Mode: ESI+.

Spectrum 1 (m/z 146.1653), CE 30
{"moz": [55.055, 61.011, 65.006, 72.081, 75.092, 81.033, 82.065, 84.081, 86.060, 87.026, 87.063, 87.878, 98.060, 101.042, 101.060, 112.112, 118.066, 129.139, 146.165], "rel": [36, 23, 5, 100, 6, 6, 8, 7, 5, 19, 5, 5, 9, 19, 9, 25, 43, 9, 6], "label": ["C4H7+ loss of C3H13N3", "", "", "C4H10N+ from *CCCCN", "C3H11N2+ loss of C4H9N", "", "", "", "", "", "", "", "", "", "", "", "", "C7H17N2+ loss of NH3", "C7H20N3+ (precursor)"]}
ID: Likely spermidine, NCCCCNCCCN (C7H19N3, [M+H]+). Likely class: Organonitrogen compounds. This scan alone may not settle the call. Estimated probability 0.79. The spectrum may be mixed. tR 6.7 min.
Structure candidates for C7H19N3 [M+H]+, most likely first: spermidine, NCCCCNCCCN: 0.79 | not listed: 0.21

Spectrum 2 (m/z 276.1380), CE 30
{"moz": [84.045, 87.026, 101.071, 103.058, 130.050, 131.053, 147.076, 147.095, 148.079, 231.117, 241.100, 259.111, 276.138], "rel": [19, 2, 4, 11, 57, 81, 5, 4, 6, 2, 2, 28, 100], "label": ["C4H6NO+ loss of C7H16N2O2S", "", "C4H9N2O+ loss of C7H13NO2S", "C5H11S+ loss of C6H11N3O3", "C5H8NO3+ loss of C6H14N2S", "C6H11OS+ loss of C5H11N3O2", "C5H11N2O3+ loss of C6H11NS", "C6H15N2S+ loss of C5H7NO3", "C6H14NOS+ loss of C5H8N2O2", "", "", "C11H19N2O3S+ loss of NH3", "C11H22N3O3S+ (precursor)"]}
ID: Best ion formula, uncertain: C11H22N3O3S+. Estimated probability 0.68. tR 6.7 min.

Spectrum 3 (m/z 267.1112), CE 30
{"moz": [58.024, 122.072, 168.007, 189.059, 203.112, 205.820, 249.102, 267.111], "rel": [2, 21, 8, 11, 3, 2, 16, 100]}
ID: Best ion formula, uncertain: C11H20KN2O3+. This ion alone may not settle the call. tR 6.7 min.

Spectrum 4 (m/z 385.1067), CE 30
{"moz": [85.028, 133.052, 146.060, 171.055, 172.063, 190.032, 206.051, 219.061, 223.054, 234.946], "rel": [8, 2, 72, 8, 10, 10, 3, 3, 100, 2], "label": ["C4H5O2+", "", "C9H8NO+", "C10H7N2O+", "C10H8N2O+•", "C10H8NOS+ loss of C6H13NO6", "", "", "C10H11N2O2S+ loss of C6H10O5", ""]}
ID: Tentatively OCC1OC(SC(Cc2c[nH]c3cccc(O)c23)=NO)C(O)C(O)C1O or a related isomer (C16H20N2O7S, [M+H]+). Likely class: Organooxygen compounds. Estimated probability 0.52. tR 6.7 min.
Structure candidates for C16H20N2O7S [M+H]+, most likely first: OCC1OC(SC(Cc2c[nH]c3cccc(O)c23)=NO)C(O)C(O)C1O: 0.41 | OCC1OC(SC(Cc2c[nH]c3ccc(O)cc23)=NO)C(O)C(O)C1O (in silico): 0.06 | not listed: 0.53

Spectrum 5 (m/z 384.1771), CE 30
{"moz": [133.061, 147.044, 175.039, 207.065], "rel": [3, 2, 19, 100], "label": ["", "", "C10H7O3+", "C11H11O4+ loss of C6H15N3O3"]}
ID: Best ion formula, uncertain: C17H26N3O7+. Estimated probability 0.83. tR 6.7 min.

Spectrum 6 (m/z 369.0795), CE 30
{"moz": [81.034, 144.045, 227.053, 271.042, 283.079, 287.037, 289.054, 307.078, 325.090, 369.080], "rel": [2, 2, 1, 2, 5, 1, 1, 1, 27, 100], "label": ["C5H5O+", "", "C8H12NaO6+ loss of C6H6O4", "C9H12NaO8+ loss of C5H6O2", "C11H16NaO7+ loss of C3H2O3", "", "", "C13H16NaO7+ loss of CH2O3", "C13H18NaO8+ loss of CO2", "C14H18NaO10+ (precursor)"]}
ID: Ion C14H18NaO10+, likely [M+Na]+ of C14H18O10; structure open. Likely class: Organooxygen compounds. Estimated probability 0.83. tR 6.7 min.
Structure candidates for C14H18O10 [M+Na]+, most likely first: O=C(O)CC(=O)OCC1OC(OCc2ccco2)C(O)C(O)C1O (in silico): 0.17 | not listed: 0.83

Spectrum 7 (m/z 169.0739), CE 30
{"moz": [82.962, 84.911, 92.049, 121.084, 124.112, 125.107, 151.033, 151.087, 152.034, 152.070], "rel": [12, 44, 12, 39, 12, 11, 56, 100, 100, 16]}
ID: Ion formula C6H14KN2O+; adduct and structure open. This ion alone may not settle the call. tR 6.7 min.

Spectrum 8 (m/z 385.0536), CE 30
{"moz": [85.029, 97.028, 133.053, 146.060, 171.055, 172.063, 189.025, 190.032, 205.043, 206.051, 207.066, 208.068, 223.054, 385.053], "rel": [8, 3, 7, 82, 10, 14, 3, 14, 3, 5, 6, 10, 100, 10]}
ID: Ion formula C14H18KO10+; adduct and structure open. This ion alone may not settle the call. The spectrum may be mixed. tR 6.7 min.

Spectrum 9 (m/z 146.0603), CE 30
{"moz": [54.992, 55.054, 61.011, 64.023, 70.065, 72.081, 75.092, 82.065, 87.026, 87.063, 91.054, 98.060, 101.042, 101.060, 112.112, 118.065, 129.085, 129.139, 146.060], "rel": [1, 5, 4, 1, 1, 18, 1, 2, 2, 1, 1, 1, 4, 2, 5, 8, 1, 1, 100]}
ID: Ion formula C9H8NO+; adduct and structure open. This scan alone may not settle the call. The spectrum may be mixed. tR 6.7 min.

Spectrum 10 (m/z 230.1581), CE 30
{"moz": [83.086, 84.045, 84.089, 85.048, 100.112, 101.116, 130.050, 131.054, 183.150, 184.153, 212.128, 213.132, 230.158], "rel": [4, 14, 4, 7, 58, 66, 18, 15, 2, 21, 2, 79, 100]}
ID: Ion formula C11H21N2O3+; adduct and structure open. The selected precursor is its M+1 isotope peak. tR 6.7 min.

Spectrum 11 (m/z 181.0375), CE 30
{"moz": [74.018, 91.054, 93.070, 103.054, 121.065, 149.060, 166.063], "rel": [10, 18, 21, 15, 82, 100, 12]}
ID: Ion formula C6H10KN2O2+; adduct and structure open. This ion alone may not settle the call. Some main peaks are unassigned, so the spectrum may be mixed. tR 6.7 min.

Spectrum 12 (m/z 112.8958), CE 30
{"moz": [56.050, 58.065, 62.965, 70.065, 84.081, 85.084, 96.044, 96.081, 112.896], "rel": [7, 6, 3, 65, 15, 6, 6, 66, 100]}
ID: No confident match or formula. tR 6.7 min.

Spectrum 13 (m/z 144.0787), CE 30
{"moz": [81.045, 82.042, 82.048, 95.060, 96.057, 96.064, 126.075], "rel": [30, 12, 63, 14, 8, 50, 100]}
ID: Low-mass fragments fit 95.060 C5H7N2+, 81.045 C4H5N2+. The spectrum may be mixed. tR 6.7 min.

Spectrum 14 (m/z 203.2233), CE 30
{"moz": [58.065, 72.081, 84.081, 112.112, 129.139, 203.223], "rel": [4, 6, 6, 63, 100, 26], "label": ["", "C4H10N+ loss of C6H17N3", "C5H10N+ loss of C5H17N3", "", "C7H17N2+ loss of C3H10N2", "C10H27N4+ (precursor)"]}
ID: Ion C10H27N4+, likely [M+H]+ of C10H26N4; structure open. Likely class: Organonitrogen compounds. Estimated probability 1.00. tR 6.7 min.
Structure candidates for C10H26N4 [M+H]+, most likely first: Spermine, NCCCNCCCCNCCCN: 0.30 | not listed: 0.70

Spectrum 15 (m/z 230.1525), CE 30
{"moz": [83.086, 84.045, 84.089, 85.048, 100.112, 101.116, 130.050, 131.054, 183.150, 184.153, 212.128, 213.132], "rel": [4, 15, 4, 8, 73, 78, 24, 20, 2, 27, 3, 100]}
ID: Low-mass fragments fit 100.112 C6H14N+, 84.045 C4H6NO+. Often a marker: 84.045 (glutamate or glutamine fragment); isomers are possible. The spectrum may be mixed. tR 6.7 min.

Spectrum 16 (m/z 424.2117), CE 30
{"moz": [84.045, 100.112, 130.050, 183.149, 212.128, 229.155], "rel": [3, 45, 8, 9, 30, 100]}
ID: Low-mass fragments fit 130.050 C5H8NO3+, 100.112 C6H14N+. Candidate ion formulas, none certain: C17H34N3O7S+ (100% of fragment height). tR 6.7 min.

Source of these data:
Organism or sample type: Arabidopsis thaliana
Instrument: Thermo Q Exactive HF hybrid Orbitrap
Material: plant tissue
Method: HILIC amide, positive mode
Title: Arabidopsis Nit1 knockout metabolomics
